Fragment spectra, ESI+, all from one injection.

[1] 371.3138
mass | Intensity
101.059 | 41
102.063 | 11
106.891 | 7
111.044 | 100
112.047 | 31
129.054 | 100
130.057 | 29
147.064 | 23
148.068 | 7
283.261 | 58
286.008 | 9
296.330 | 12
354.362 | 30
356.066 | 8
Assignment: [M+H]+ of C22H42O4; best candidate, uncertain: Di(2-ethylhexyl) adipate, CCCCC(CC)COC(=O)CCCCC(=O)OCC(CC)CCCC. Class: Fatty Acyls. Confidence 0.68. tR 37.1 min.
Peaks: 101.059 C5H9O2+; 111.044 C6H7O2+; 129.054 C6H9O3+; 147.064 C6H11O4+; 283.261 C18H35O2+
Candidates for C22H42O4 [M+H]+, with the chance of each: Di(2-ethylhexyl) adipate, CCCCC(CC)COC(=O)CCCCC(=O)OCC(CC)CCCC, p=0.68; Dioctyl adipate, CCCCCCCCOC(=O)CCCCC(=O)OCCCCCCCC, p=0.08; not listed, p=0.24

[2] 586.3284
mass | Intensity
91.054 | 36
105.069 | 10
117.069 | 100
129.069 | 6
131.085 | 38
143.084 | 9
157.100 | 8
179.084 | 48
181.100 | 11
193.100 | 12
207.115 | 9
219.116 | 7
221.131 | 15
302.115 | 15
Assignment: Small ions: 157.100 C12H13+, 143.084 C11H11+, 131.085 C10H11+, 129.069 C10H9+, 117.069 C9H9+, 105.069 C8H9+, 91.054 C7H7+. Possible markers: 91.054 (benzyl or tropylium). Formula: undetermined. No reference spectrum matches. tR 35.8 min.

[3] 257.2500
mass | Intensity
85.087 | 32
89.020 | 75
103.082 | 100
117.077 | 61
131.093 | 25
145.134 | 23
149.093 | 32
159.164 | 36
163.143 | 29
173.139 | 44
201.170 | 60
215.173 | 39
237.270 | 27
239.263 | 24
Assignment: Formula: undetermined. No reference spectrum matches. tR 36.7 min.

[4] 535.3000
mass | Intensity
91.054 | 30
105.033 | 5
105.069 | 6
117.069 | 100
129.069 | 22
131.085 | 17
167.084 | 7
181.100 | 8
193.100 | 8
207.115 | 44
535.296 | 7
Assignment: Small ions: 131.085 C10H11+, 129.069 C10H9+, 117.069 C9H9+, 105.069 C8H9+, 91.054 C7H7+. Possible markers: 91.054 (benzyl or tropylium). Ranked ion formulas (unconfirmed): C26H48O9P+ (score 0.28, explains 98%). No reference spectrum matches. tR 35.7 min.

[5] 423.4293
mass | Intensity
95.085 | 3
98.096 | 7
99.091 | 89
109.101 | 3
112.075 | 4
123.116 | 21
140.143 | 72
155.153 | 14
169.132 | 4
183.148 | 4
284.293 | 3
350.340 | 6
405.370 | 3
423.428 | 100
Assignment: [M+H]+ of C27H54N2O; a weak lead is N-(2,2,6,6-tetramethylpiperidin-4-yl)octadecanamide, CCCCCCCCCCCCCCCCCC(=O)NC1CC(C)(C)NC(C)(C)C1 or something close to it. Confidence 0.65. tR 37.8 min.
Peaks: 98.096 C6H12N+; 99.091 C5H11N2+; 112.075 C6H10NO+; 123.116 C9H15+; 140.143 C9H18N+; 155.153 C9H19N2+; 169.132 C9H17N2O+; 183.148 C10H19N2O+; 350.340 C23H44NO+; 423.428 C27H55N2O+ (precursor)
Candidates for C27H54N2O [M+H]+, with the chance of each: N-(2,2,6,6-tetramethylpiperidin-4-yl)octadecanamide, CCCCCCCCCCCCCCCCCC(=O)NC1CC(C)(C)NC(C)(C)C1, p=0.65; not listed, p=0.35

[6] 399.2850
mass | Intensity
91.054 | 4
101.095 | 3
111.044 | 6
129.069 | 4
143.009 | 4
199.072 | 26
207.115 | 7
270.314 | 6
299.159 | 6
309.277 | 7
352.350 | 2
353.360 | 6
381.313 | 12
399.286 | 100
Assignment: Tentative composition C24H40NaO3+. Confidence 0.51. tR 38.0 min.
Peaks: 91.054 C7H7+; 101.095 C6H13O+; 111.044 C6H7O2+; 129.069 C10H9+; 143.009 C7H4NaO2+; 199.072 C11H12NaO2+; 299.159 C17H24NaO3+; 309.277 C20H37O2+; 399.286 C24H40NaO3+ (precursor)

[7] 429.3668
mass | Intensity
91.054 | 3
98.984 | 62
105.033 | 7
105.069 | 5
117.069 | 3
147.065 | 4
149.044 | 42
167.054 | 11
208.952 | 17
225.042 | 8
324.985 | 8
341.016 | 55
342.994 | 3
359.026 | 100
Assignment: Likely siloxane background ion. Confidence 0.95. tR 37.7 min.

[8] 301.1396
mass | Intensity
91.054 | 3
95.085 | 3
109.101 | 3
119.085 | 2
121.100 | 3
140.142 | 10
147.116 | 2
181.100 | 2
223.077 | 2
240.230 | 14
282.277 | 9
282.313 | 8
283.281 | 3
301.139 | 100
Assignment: Tentative composition C16H22NaO4+. This spectrum alone may not be enough to confirm it. tR 37.4 min.

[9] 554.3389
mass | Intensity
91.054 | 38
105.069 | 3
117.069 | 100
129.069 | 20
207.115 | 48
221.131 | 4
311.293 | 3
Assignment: Small ions: 129.069 C10H9+, 117.069 C9H9+, 91.054 C7H7+. Possible markers: 91.054 (benzyl or tropylium). Ranked ion formulas (unconfirmed): C26H53NO9P+ (score 0.22, explains 100%). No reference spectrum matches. tR 35.9 min.

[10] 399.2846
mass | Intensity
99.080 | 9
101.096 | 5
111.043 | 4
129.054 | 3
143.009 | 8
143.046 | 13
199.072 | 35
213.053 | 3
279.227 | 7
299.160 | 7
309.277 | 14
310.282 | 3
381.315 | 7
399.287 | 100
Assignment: Small ions: 129.054 C6H9O3+, 101.096 C6H13O+. Ranked ion formulas (unconfirmed): C24H40NaO3+ (score 0.31, explains 84%). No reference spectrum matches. tR 36.6 min.

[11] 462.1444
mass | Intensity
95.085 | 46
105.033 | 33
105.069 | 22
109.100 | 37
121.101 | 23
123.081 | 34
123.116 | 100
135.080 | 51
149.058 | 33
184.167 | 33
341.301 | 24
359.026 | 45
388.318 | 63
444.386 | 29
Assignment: Small ions: 123.116 C9H15+, 121.101 C9H13+, 109.100 C8H13+, 105.069 C8H9+, 95.085 C7H11+. Formula: undetermined. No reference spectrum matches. tR 37.1 min.

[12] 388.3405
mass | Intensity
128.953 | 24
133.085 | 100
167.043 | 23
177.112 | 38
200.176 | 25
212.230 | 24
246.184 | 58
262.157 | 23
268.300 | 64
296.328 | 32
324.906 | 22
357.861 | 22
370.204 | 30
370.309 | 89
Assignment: The ion is C22H46NO4+. tR 37.3 min.

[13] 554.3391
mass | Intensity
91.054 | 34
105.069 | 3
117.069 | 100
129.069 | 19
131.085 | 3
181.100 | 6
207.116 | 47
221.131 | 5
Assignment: Small ions: 129.069 C10H9+, 117.069 C9H9+, 91.054 C7H7+. Possible markers: 91.054 (benzyl or tropylium). Ranked ion formulas (unconfirmed): C26H53NO9P+ (score 0.13, explains 97%). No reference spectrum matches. tR 37.0 min.

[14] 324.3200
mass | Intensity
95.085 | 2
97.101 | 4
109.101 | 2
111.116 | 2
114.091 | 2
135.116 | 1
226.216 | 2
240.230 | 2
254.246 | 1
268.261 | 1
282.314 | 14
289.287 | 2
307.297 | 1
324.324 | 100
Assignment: Small ions: 111.116 C8H15+, 109.101 C8H13+, 97.101 C7H13+, 95.085 C7H11+. Formula: undetermined. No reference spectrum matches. tR 37.3 min.

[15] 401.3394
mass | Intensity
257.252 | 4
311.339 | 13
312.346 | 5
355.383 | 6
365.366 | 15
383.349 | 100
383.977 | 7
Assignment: The ion is C27H45O2+. This scan alone may not settle the call. Much of the strong signal is not assigned to this ion. tR 37.6 min.

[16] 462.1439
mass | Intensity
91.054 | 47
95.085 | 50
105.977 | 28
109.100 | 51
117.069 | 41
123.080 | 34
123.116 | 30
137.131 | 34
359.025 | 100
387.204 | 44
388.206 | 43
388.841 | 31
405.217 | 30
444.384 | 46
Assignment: Small ions: 137.131 C10H17+, 123.116 C9H15+, 123.080 C8H11O+, 117.069 C9H9+, 109.100 C8H13+, 95.085 C7H11+, 91.054 C7H7+. Possible markers: 91.054 (benzyl or tropylium). Formula: undetermined. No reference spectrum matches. tR 35.6 min.

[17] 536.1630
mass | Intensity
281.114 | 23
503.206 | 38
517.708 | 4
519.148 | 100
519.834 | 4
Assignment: Likely siloxane background ion. This scan alone may not settle the call. Confidence 0.93. tR 37.7 min.

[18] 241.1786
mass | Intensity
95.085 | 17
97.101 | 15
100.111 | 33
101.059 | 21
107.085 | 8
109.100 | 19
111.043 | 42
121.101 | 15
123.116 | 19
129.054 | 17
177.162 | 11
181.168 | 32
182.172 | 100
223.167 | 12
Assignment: Tentative composition C14H25O3+. Another ion of the same compound would help confirm this. tR 36.3 min.

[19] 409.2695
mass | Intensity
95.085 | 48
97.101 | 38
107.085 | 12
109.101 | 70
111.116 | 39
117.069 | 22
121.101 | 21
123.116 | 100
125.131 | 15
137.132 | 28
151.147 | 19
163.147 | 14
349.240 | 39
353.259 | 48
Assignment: Small ions: 163.147 C12H19+, 151.147 C11H19+, 137.132 C10H17+, 125.131 C9H17+, 123.116 C9H15+, 121.101 C9H13+, 117.069 C9H9+, 111.116 C8H15+, 109.101 C8H13+, 107.085 C8H11+, 97.101 C7H13+, 95.085 C7H11+. Formula: undetermined. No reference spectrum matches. tR 36.4 min.

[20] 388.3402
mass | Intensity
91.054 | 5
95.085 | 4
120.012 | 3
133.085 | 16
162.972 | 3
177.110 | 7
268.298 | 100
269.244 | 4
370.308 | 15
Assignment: Tentative composition C22H46NO4+. Confidence 0.71. tR 36.2 min.
Peaks: 91.054 C7H7+; 268.298 C18H38N+

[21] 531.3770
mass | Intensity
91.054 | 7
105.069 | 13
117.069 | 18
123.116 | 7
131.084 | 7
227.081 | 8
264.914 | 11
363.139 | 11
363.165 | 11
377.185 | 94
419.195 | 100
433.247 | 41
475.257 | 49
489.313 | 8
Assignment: Small ions: 123.116 C9H15+, 117.069 C9H9+, 105.069 C8H9+, 91.054 C7H7+. Formula: undetermined. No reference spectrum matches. tR 37.0 min.

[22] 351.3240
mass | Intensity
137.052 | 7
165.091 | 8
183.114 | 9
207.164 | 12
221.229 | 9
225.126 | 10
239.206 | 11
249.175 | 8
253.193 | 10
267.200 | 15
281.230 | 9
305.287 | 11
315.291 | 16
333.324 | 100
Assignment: The ion is C23H43O2+. This scan alone may not settle the call. Much of the strong signal is not assigned to this ion. tR 37.6 min.

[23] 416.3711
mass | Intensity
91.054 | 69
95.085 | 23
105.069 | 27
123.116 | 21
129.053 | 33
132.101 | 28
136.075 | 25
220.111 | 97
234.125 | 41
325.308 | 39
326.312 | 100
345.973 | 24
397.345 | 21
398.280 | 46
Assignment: The ion is C24H50NO4+. Class: Fatty Acyls. This scan alone may not settle the call. Confidence 0.91. tR 36.3 min.
Peaks: 91.054 C7H7+; 95.085 C7H11+; 105.069 C8H9+; 123.116 C9H15+; 129.053 C6H9O3+; 325.308 C21H41O2+

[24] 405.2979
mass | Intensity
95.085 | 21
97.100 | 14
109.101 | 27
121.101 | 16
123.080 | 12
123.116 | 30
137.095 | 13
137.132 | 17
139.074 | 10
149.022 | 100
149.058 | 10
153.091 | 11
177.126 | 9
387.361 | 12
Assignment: Ion C25H41O4+, likely [M+H]+ of C25H40O4; structure open. Confidence 0.83. tR 37.9 min.
Peaks: 95.085 C7H11+; 97.100 C7H13+; 109.101 C8H13+; 121.101 C9H13+; 123.080 C8H11O+; 123.116 C9H15+; 137.095 C9H13O+; 137.132 C10H17+; 139.074 C8H11O2+; 149.022 C8H5O3+; 149.058 C9H9O2+; 177.126 C12H17O+

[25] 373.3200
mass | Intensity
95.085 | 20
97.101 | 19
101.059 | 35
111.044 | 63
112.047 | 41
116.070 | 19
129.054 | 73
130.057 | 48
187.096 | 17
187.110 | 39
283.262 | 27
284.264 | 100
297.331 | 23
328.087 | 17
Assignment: Small ions: 116.070 C5H10NO2+, 111.044 C6H7O2+, 97.101 C7H13+, 95.085 C7H11+. Formula: undetermined. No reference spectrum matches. tR 36.3 min.

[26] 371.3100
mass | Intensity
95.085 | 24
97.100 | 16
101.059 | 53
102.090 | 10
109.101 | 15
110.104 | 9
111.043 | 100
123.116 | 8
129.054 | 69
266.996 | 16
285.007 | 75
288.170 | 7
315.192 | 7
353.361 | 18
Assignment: Small ions: 123.116 C9H15+, 109.101 C8H13+, 101.059 C5H9O2+, 97.100 C7H13+, 95.085 C7H11+. Formula: undetermined. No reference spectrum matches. tR 38.0 min.

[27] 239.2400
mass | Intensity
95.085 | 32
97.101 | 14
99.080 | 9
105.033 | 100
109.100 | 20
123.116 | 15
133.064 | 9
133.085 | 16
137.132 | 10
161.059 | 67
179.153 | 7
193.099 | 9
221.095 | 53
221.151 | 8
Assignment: Formula: undetermined. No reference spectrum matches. tR 36.9 min.

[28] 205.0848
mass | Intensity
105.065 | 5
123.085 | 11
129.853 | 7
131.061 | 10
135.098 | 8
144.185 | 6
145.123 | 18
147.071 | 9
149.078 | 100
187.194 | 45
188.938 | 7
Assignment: Tentative composition C12H13O3+. This scan alone may not settle the call. Much of the strong signal is not assigned to this ion. tR 37.1 min.

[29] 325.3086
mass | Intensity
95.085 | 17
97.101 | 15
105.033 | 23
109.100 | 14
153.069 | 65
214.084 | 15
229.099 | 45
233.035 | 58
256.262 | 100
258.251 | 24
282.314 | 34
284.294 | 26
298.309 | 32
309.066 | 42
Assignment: The ion is C21H41O2+. This scan alone may not settle the call. tR 37.9 min.

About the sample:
Species: Homo sapiens
Acquired on: LTQ Orbitrap Velos
Study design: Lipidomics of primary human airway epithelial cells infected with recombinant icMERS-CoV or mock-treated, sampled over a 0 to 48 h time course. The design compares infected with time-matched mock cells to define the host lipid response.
Treatment: icMERS-CoV infection
Material: primary human airway epithelial cells
Extract: MPLEx chloroform/methanol, lipid phase
Time: 48 h
Method: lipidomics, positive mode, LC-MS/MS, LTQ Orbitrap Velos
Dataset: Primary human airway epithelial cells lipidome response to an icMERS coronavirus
